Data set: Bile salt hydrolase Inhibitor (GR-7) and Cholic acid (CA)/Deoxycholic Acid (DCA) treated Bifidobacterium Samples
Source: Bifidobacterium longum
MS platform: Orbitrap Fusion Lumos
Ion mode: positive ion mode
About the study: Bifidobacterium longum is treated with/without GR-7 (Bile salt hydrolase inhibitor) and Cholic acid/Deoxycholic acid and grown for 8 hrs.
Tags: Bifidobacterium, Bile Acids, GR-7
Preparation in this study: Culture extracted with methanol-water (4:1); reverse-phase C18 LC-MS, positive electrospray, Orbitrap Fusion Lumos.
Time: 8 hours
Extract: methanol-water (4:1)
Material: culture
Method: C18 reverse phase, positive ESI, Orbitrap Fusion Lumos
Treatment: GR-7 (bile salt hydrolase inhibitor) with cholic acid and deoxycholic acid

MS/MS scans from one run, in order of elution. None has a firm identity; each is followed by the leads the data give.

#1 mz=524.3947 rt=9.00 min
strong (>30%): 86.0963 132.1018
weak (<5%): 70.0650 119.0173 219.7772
Tentative formulas, best first: C30H54NO6+, score 0.86. If C30H54NO6+: peaks explained: 132.1018 C6H14NO2+, 86.0963 C5H12N+. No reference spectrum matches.

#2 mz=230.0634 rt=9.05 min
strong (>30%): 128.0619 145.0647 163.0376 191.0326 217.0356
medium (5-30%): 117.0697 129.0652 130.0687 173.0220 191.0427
The ion is C13H12NOS+. This scan alone may not settle the call. Some main peaks are unassigned, so the spectrum may be mixed.

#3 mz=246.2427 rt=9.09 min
strong (>30%): 246.2430 [C14H32NO2+ precursor]
medium (5-30%): 57.0699 [C4H9+] 70.0650 [C4H8N+] 88.0756 [C4H10NO+] 106.0859 [C4H12NO2+] 228.2323 [C14H30NO+ (loss of H2O)] 231.0350
weak (<5%): 115.0543 117.1203 228.0480
Likely formula C14H31NO2 ([M+H]+, ion C14H32NO2+). (p = 0.95).
Chance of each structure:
- 2-[decyl(2-hydroxyethyl)amino]ethanol, CCCCCCCCCCN(CCO)CCO as [M+H]+, p=0.30
- Myristic acid, CCCCCCCCCCCCCC(=O)O as [M+NH4]+, p=0.29
- none of these, p=0.41

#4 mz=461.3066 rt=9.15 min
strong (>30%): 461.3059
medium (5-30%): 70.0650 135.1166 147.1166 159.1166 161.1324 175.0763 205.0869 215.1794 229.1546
Fragments with one fitting formula: 161.1324 C12H17+, 159.1166 C12H15+, 147.1166 C11H15+, 135.1166 C10H15+, 70.0650 C4H8N+. No confident formula. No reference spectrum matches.

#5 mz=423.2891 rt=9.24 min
strong (>30%): 240.2324 [C15H30NO+]
medium (5-30%): 423.2900 [C20H43N2O5S+ precursor]
weak (<5%): 85.1011 95.0856 109.1011 183.1747
Likely CCCCCCCCCCCC(=O)NCCC[N+](C)(C)CC(O)CS(=O)(=O)[O-] or a close isomer (C20H42N2O5S, [M+H]+). Class: Fatty Acyls. (p = 0.77).
Chance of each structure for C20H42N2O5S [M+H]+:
- CCCCCCCCCCCC(=O)NCCC[N+](C)(C)CC(O)CS(=O)(=O)[O-], p=0.77
- none of these, p=0.23

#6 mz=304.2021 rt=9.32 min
strong (>30%): 248.1392 [C13H18N3O2+ (loss of C4H8)] 304.2020 [C17H26N3O2+ precursor]
medium (5-30%): 174.8188 178.2271 194.8944
Tentative composition C17H26N3O2+. (p = 0.70)

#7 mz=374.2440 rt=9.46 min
strong (>30%): 81.0699 [C6H9+] 93.0700 [C7H9+] 95.0856 [C7H11+] 105.0700 [C8H9+] 107.0856 [C8H11+] 117.0711 133.1013 [C10H13+] 135.1170 [C10H15+] 161.1327 [C12H17+] 356.2834
Tentative composition C21H32N3O3+. Another ion of the same compound would help confirm this. (p = 0.52)

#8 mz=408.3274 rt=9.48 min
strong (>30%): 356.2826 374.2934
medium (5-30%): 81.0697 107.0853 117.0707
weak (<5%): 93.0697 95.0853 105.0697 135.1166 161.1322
Fragments with one fitting formula: 107.0853 C8H11+, 81.0697 C6H9+. No confident formula. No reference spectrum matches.

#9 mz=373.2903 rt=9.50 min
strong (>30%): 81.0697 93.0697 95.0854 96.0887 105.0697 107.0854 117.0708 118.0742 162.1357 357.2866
Fragments with one fitting formula: 107.0854 C8H11+, 105.0697 C8H9+, 95.0854 C7H11+, 93.0697 C7H9+, 81.0697 C6H9+. No confident formula. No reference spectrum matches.

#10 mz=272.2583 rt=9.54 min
strong (>30%): 57.0698 [C4H9+] 58.0650 [C3H8N+] 104.0705 [C4H10NO2+] 105.0739
medium (5-30%): 59.0684 71.0854 [C5H11+] 72.0889 85.1010 [C6H13+]
weak (<5%): 90.0807 144.0994
Likely 2-(Dodecyldimethylammonio)acetate, CCCCCCCCCCCC[N+](C)(C)CC(=O)[O-] or a close isomer (C16H33NO2, [M+H]+). Class: Carboxylic acids and derivatives. (p = 0.81).
Chance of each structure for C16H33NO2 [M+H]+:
- 2-(Dodecyldimethylammonio)acetate, CCCCCCCCCCCC[N+](C)(C)CC(=O)[O-], p=0.81
- none of these, p=0.19

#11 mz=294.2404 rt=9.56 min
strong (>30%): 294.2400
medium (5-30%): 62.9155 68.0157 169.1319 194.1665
The ion is C16H33NNaO2+. Another ion of the same compound would help confirm this.

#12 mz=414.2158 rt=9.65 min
strong (>30%): 119.0854 [C9H11+]
weak (<5%): 91.0541 133.0649 140.8972 273.7816
Tentative composition C21H33KN3O3+. Another ion of the same compound would help confirm this. (p = 0.57)

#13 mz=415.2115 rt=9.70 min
strong (>30%): 119.0854 [C9H11+] 120.0887
medium (5-30%): 84.0807 175.0477 265.1273 365.9961
Tentative composition C24H31O6+. (p = 0.66).
Chance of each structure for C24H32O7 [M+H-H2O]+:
- Schizandrin, COc1cc2c(c(OC)c1OC)-c1c(cc(OC)c(OC)c1OC)CC(C)(O)C(C)C2, p=0.21
- none of these, p=0.79

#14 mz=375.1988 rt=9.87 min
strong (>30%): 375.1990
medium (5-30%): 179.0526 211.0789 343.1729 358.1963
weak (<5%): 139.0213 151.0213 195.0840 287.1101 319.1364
Likely iron adduct ion: FeC18H38NOCl+. (p = 0.62)

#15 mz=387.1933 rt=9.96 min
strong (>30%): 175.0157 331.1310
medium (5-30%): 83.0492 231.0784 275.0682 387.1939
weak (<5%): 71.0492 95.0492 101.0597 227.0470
Losses from the precursor: C4H8 to 331.1310. Tentative formulas, best first: C19H32O6P+, score 0.56. If right, neutral C19H31O6P, [M+H]+. If C19H32O6P+: main product ions: 331.1310 C15H24O6P+, 275.0682 C11H16O6P+, 231.0784 C10H16O4P+, 175.0157 C6H8O4P+, 83.0492 C5H7O+, 71.0492 C4H7O+. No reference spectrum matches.

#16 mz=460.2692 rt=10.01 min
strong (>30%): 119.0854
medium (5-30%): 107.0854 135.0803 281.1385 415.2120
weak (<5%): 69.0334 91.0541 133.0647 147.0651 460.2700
Losses from the precursor: C2H7N to 415.2120. Tentative formulas, best first: C26H38NO6+, score 0.90. If C26H38NO6+: assigned ions: 415.2120 C24H31O6+, 281.1385 C15H21O5+, 135.0803 C9H11O+, 119.0854 C9H11+, 107.0854 C8H11+. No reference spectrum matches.

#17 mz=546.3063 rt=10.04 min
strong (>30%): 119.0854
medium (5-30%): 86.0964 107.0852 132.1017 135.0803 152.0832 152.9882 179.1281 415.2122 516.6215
Tentative formulas, best first: C30H44NO8+, score 0.80. If C30H44NO8+: main product ions: 415.2122 C24H31O6+, 179.1281 C8H19O4+, 135.0803 C9H11O+, 132.1017 C6H14NO2+, 119.0854 C9H11+, 107.0852 C8H11+, 86.0964 C5H12N+. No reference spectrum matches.

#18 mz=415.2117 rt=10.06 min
strong (>30%): 119.0854 [C9H11+] 120.0887
weak (<5%): 70.0650 72.0756 87.9743 89.1227 111.1213 130.8669 143.9634 231.9033
Tentative composition C24H31O6+. (p = 0.66).
Chance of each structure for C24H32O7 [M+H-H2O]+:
- Schizandrin, COc1cc2c(c(OC)c1OC)-c1c(cc(OC)c(OC)c1OC)CC(C)(O)C(C)C2, p=0.29
- none of these, p=0.71

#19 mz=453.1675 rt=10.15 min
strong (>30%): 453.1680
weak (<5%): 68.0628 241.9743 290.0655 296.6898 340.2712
Tentative composition C24H30KO6+. Another ion of the same compound would help confirm this.

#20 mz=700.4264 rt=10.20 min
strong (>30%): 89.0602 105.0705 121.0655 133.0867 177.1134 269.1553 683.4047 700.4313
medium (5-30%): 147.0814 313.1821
No confident formula. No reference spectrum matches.

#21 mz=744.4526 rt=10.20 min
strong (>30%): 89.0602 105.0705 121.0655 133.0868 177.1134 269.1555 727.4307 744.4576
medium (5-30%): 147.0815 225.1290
No confident formula. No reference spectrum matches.

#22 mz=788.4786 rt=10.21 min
strong (>30%): 89.0595 [C4H9O2+] 105.0697 [C8H9+] 121.0646 [C8H9O+] 133.0858 [C6H13O3+] 177.1120 [C8H17O4+] 269.1534 [C18H21O2+] 771.4515 [C40H67O14+ (loss of NH3)] 788.4784 [C40H70NO14+ precursor]
medium (5-30%): 147.0802 [C10H11O+] 313.1794 [C20H25O3+]
Likely formula C40H66O14 ([M+NH4]+, ion C40H70NO14+). (p = 0.77)

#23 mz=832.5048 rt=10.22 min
strong (>30%): 89.0595 [C4H9O2+] 105.0697 [C8H9+] 121.0646 [C8H9O+] 133.0858 [C6H13O3+] 269.1531 [C18H21O2+] 815.4772 [C42H71O15+ (loss of NH3)] 832.5033 [C42H74NO15+ precursor]
medium (5-30%): 147.0802 [C10H11O+] 177.1122 [C8H17O4+] 313.1796 [C20H25O3+]
Likely formula C42H70O15 ([M+NH4]+, ion C42H74NO15+). (p = 0.80)

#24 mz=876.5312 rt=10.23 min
strong (>30%): 105.0697 [C8H9+] 121.0645 [C8H9O+] 133.0855 [C6H13O3+] 177.1119 [C8H17O4+] 859.5030 [C44H75O16+ (loss of NH3)] 876.5332 [C44H78NO16+ precursor]
medium (5-30%): 468.0116 586.8243 642.1490 723.8669
Tentative composition C44H78NO16+. This scan alone may not settle the call. (p = 0.69)

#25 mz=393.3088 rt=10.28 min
strong (>30%): 335.3037 [C19H40N2NaO+ (loss of C2H2O2)] 393.3095 [C21H42N2NaO3+ precursor]
medium (5-30%): 126.0525 [C4H9NNaO2+] 268.2637 [C17H34NO+] 290.2457 [C17H33NNaO+] 376.2604
weak (<5%): 134.1466
Likely Myristamidopropyl betaine, CCCCCCCCCCCCCC(=O)NCCC[N+](C)(C)CC(=O)[O-] or a close isomer (C21H42N2O3, [M+Na]+). Class: Carboxylic acids and derivatives. (p = 0.73).
Chance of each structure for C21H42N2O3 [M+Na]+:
- Myristamidopropyl betaine, CCCCCCCCCCCCCC(=O)NCCC[N+](C)(C)CC(=O)[O-], p=0.73
- none of these, p=0.27

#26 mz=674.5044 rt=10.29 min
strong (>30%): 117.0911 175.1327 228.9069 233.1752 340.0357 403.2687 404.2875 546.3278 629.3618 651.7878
The ion is C33H72NO12+. This scan alone may not settle the call.

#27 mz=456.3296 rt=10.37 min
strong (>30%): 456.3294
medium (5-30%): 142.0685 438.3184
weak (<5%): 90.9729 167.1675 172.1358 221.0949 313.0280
Tentative composition C23H47NNaO6+. Another ion of the same compound would help confirm this.

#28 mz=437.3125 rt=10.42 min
strong (>30%): 308.1973 [C16H26N3O3+] 374.2445 [C21H32N3O3+ (loss of C2H9NO)] 392.2551 [C21H34N3O4+ (loss of C2H7N)]
medium (5-30%): 207.1130 [C11H15N2O2+] 224.1396 [C11H18N3O2+]
weak (<5%): 102.0914 290.1866 303.1205 437.3142 [C23H41N4O4+ precursor]
Tentative composition C23H41N4O4+. (p = 0.54)

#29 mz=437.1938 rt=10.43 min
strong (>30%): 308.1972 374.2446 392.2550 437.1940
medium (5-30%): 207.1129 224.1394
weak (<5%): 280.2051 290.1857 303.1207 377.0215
The ion is C24H30NaO6+. This scan alone may not settle the call. Some main peaks are unassigned, so the spectrum may be mixed.

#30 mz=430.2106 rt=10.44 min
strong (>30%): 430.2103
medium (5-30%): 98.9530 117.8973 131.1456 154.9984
Tentative composition C21H33KN3O4+. Another ion of the same compound would help confirm this.

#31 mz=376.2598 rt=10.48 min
strong (>30%): 376.2593 [C21H34N3O3+ precursor]
medium (5-30%): 275.1749 [C16H23N2O2+] 293.1861 [C16H25N2O3+ (loss of C5H9N)] 302.1859 [C17H24N3O2+ (loss of C4H10O)]
weak (<5%): 138.8492 171.8637 224.2180 323.1997 358.2483 [C21H32N3O2+ (loss of H2O)]
Tentatively CC(C)(C)C(=O)Nc1cc(NC(=O)C(C)(C)C)cc(NC(=O)C(C)(C)C)c1 (C21H33N3O3, [M+H]+). This scan alone may not settle the call. (p = 0.62).
Chance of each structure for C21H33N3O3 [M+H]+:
- CC(C)(C)C(=O)Nc1cc(NC(=O)C(C)(C)C)cc(NC(=O)C(C)(C)C)c1, p=0.62
- N-[3,5-bis(2-methylbutanoylamino)phenyl]-2-methylbutanamide, CCC(C)C(=O)Nc1cc(NC(=O)C(C)CC)cc(NC(=O)C(C)CC)c1, p=0.04
- none of these, p=0.34

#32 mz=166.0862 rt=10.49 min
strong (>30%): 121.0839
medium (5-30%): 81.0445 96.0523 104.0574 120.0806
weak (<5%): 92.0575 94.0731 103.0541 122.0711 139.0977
The ion is C9H12NO2+. Some main peaks are unassigned, so the spectrum may be mixed.

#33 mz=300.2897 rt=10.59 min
strong (>30%): 57.0698 [C4H9+] 58.0651 [C3H8N+] 104.0704 [C4H10NO2+]
medium (5-30%): 59.0684 71.0854 [C5H11+] 94.9968 105.0740 116.9495 270.2458 292.1330
Likely formula C18H37NO2 ([M+H]+, ion C18H38NO2+). This scan alone may not settle the call. (p = 0.77).
Chance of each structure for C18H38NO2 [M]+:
- laurcetium, CCCCCCCCCCCC[N+](C)(C)CC(=O)OCC, p=0.16
- none of these, p=0.84

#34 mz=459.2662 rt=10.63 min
strong (>30%): 291.0782 [C15H16O4P+] 347.1411 [C19H24O4P+] 403.2039 [C23H32O4P+ (loss of C4H8)]
medium (5-30%): 263.0470 [C13H12O4P+] 459.2665 [C27H40O4P+ precursor]
weak (<5%): 79.0193 95.1244 232.2669 395.2549 443.3882
Tentative composition C27H40O4P+. (p = 0.54)
